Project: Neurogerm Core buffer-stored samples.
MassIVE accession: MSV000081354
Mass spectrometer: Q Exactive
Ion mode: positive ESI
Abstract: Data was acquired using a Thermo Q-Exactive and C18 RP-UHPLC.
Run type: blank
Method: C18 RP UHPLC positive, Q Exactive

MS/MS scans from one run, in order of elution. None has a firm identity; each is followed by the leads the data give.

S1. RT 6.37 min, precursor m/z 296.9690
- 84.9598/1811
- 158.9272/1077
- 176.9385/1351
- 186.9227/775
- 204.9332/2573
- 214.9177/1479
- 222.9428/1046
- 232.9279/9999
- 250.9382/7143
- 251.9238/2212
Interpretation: Likely inorganic or metal-containing ion. (p = 0.80)

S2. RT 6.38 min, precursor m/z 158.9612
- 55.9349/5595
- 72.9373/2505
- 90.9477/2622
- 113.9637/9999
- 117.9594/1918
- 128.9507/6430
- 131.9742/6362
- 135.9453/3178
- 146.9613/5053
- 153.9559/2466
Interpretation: Likely inorganic or metal-containing ion. (p = 0.80)

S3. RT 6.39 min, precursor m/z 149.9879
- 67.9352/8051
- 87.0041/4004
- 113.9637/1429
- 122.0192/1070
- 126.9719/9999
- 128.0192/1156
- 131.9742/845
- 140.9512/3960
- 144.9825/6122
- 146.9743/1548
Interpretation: Likely inorganic or metal-containing ion. (p = 0.80)

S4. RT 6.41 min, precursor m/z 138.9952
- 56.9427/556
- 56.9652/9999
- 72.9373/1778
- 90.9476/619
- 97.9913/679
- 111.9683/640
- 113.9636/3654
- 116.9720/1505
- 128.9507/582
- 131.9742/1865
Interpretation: Likely inorganic or metal-containing ion. (p = 0.80)

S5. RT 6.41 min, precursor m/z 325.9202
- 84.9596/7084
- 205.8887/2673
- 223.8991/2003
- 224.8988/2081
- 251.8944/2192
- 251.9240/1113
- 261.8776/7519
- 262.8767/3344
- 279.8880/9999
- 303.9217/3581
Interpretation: Likely inorganic or metal-containing ion. (p = 0.65)

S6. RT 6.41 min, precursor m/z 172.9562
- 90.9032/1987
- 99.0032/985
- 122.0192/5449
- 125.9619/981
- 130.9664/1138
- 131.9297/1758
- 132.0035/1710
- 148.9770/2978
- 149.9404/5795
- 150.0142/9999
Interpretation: Likely inorganic or metal-containing ion. A better scan would help confirm this. (p = 0.78)

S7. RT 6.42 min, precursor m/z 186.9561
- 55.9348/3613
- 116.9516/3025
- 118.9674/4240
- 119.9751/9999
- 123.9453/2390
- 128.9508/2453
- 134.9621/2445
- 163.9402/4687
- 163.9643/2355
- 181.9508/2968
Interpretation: Likely inorganic or metal-containing ion. (p = 0.80)

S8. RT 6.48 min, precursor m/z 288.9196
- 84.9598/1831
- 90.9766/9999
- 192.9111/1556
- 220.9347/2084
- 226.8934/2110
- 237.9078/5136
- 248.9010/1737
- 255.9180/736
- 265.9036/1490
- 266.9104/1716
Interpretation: Likely inorganic or metal-containing ion. (p = 0.80)
